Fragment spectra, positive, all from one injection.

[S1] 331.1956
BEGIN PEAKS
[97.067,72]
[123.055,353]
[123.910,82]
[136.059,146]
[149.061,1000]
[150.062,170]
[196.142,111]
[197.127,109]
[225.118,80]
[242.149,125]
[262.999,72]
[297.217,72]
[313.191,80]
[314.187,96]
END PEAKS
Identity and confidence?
Ion C14H27N4O5+, likely [M+H]+ of C14H26N4O5; structure open. A better scan would help confirm this. Confidence 0.74. Observed at 38 s.
Fragment ions: 123.055 C6H7N2O+; 149.061 C9H9O2+ (loss of C5H18N4O3); 197.127 C10H17N2O2+ (loss of C4H10N2O3); 225.118 C6H17N4O5+ (loss of C8H10); 242.149 C11H20N3O3+ (loss of C3H7NO2)
Possible structures for C14H26N4O5 [M+H]+ (probability): Gln-Leu-Ala, CC(C)CC(NC(=O)C(N)CCC(N)=O)C(=O)NC(C)C(=O)O, p=13%; Gln-Ile-Ala, CCC(C)C(NC(=O)C(N)CCC(N)=O)C(=O)NC(C)C(=O)O, p=5%; other, p=82%

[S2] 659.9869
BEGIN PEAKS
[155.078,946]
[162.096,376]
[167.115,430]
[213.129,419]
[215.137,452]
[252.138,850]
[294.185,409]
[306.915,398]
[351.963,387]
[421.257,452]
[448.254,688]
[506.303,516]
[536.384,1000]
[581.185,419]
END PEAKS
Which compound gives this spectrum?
Formula: undetermined. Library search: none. Observed at 146 s.

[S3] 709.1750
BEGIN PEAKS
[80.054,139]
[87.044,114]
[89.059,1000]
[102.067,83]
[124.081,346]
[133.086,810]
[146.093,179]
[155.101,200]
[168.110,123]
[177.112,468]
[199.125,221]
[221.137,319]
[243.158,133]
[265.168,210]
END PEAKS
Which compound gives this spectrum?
Low-mass fragments fit 89.059 C4H9O2+, 87.044 C4H7O2+. Commonly read as 89.059 (polyethylene glycol unit), though other structures fit. Formula: undetermined. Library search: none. Observed at 250 s.

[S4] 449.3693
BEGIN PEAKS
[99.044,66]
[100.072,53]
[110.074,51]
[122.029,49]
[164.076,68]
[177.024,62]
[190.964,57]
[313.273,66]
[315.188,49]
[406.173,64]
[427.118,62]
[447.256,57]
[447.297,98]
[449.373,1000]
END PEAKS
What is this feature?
Best ion formula, uncertain: C25H50N2NaO3+. Another ion of the same compound would help confirm this. Observed at 350 s.

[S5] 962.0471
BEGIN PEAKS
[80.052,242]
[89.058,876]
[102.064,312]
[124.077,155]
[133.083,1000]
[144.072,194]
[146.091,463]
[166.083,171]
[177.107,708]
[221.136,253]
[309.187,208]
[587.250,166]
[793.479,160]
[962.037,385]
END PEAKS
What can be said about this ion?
Low-mass fragments fit 146.091 C5H12N3O2+, 124.077 C7H10NO+. Formula: undetermined. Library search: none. Observed at 262 s.

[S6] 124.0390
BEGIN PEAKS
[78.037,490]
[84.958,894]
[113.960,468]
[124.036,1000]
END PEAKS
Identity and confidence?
Best ion formula, uncertain: C6H6NO2+. Observed at 42 s.

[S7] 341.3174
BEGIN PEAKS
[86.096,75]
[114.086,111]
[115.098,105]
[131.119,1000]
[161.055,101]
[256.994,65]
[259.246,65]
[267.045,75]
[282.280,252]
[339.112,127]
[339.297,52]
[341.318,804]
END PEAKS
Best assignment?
Ion C20H41N2O2+, likely [M+H]+ of C20H40N2O2; structure open. Confidence 0.75. Observed at 360 s.
Fragment ions: 86.096 C5H12N+; 131.119 C6H15N2O+; 282.280 C18H36NO+ (loss of C2H5NO); 341.318 C20H41N2O2+ (precursor)

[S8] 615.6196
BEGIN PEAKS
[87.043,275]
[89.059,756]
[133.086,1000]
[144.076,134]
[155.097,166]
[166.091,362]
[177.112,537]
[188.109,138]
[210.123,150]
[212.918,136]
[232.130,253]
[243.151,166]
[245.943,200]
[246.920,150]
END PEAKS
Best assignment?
Low-mass fragments fit 144.076 C5H10N3O2+, 89.059 C4H9O2+, 87.043 C4H7O2+. Commonly read as 89.059 (polyethylene glycol unit), though other structures fit. Formula: undetermined. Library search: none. Observed at 244 s.

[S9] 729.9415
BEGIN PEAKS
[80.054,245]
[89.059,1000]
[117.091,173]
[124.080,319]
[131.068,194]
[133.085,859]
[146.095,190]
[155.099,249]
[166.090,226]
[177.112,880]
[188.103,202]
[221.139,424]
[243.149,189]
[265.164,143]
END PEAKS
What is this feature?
Low-mass fragments fit 89.059 C4H9O2+. Commonly read as 89.059 (polyethylene glycol unit), though other structures fit. Formula: undetermined. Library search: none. Observed at 251 s.

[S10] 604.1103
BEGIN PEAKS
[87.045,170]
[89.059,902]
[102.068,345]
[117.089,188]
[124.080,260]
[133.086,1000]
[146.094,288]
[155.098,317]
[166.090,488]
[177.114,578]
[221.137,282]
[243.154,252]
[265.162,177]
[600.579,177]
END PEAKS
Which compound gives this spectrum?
Low-mass fragments fit 89.059 C4H9O2+. Commonly read as 89.059 (polyethylene glycol unit), though other structures fit. Formula: undetermined. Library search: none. Observed at 243 s.

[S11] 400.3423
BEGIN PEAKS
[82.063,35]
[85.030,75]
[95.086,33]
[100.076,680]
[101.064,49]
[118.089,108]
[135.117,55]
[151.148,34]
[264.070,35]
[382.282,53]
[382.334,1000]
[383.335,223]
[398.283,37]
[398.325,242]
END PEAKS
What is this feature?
Ion formula C23H46NO4+; adduct and structure open. A better scan would help confirm this. Confidence 0.98. Observed at 351 s.
Fragment ions: 100.076 C5H10NO+; 135.117 C10H15+; 382.334 C23H44NO3+ (loss of H2O)

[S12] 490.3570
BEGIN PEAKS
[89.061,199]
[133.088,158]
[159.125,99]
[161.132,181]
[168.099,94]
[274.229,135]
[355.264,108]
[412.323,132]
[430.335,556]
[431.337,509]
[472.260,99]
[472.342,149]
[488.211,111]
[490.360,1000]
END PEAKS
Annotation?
Losses from the precursor: C2H4O2 to 430.335. Low-mass fragments fit 161.132 C12H17+, 89.061 C4H9O2+. Commonly read as 89.061 (polyethylene glycol unit), though other structures fit. Formula: undetermined. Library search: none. Observed at 246 s.

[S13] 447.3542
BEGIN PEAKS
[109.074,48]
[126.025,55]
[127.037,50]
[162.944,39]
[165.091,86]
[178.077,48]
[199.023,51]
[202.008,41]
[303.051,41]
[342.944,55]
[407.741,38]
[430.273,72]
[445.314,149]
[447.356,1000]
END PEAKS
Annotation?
Best ion formula, uncertain: C25H48N2NaO3+. Another ion of the same compound would help confirm this. Observed at 330 s.

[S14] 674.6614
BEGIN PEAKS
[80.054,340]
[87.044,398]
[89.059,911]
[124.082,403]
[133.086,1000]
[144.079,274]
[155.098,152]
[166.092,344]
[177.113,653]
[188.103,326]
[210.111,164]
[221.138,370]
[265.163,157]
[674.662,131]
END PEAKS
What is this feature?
Low-mass fragments fit 89.059 C4H9O2+, 87.044 C4H7O2+. Commonly read as 89.059 (polyethylene glycol unit), though other structures fit. Formula: undetermined. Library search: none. Observed at 247 s.

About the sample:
Organism or sample type: Homo sapiens
Mass spectrometer: impact
Clinical group: healthy
Extract: ethanol-water (9:1)
Method: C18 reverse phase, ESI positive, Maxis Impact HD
Material: feces
Time: day 2
Study: Malawi Legume Study
